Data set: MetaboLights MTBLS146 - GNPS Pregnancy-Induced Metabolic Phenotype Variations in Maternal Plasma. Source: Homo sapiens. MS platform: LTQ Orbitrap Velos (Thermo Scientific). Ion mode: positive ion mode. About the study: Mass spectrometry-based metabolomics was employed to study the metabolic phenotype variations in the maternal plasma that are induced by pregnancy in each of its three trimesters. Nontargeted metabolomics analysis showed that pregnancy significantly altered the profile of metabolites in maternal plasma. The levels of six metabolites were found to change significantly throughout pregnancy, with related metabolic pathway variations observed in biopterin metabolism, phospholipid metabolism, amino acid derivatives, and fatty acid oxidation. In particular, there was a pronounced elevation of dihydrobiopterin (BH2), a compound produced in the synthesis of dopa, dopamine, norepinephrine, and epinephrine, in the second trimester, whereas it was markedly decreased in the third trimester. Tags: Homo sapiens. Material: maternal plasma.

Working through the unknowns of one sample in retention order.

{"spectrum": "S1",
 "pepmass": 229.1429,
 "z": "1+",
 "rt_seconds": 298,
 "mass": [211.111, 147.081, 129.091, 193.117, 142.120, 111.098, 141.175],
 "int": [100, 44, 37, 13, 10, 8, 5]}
Best ion formula, uncertain: C12H21O4+. A better scan would help confirm this. Some main peaks are unassigned, so the spectrum may be mixed.

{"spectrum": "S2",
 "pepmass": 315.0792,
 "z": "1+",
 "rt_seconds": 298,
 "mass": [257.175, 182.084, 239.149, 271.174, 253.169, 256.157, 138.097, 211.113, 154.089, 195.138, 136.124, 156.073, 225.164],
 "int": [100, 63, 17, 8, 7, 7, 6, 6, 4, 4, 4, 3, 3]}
Best ion formula, uncertain: C10H16N2NaO8+. A better scan would help confirm this. Some main peaks are unassigned, so the spectrum may be mixed.

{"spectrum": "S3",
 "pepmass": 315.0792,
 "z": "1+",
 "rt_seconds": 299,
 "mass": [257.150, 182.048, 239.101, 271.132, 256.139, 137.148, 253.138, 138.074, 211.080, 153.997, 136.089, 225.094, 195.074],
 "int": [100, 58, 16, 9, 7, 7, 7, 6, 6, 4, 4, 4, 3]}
Best ion formula, uncertain: C10H16N2NaO8+. A better scan would help confirm this. Some main peaks are unassigned, so the spectrum may be mixed.
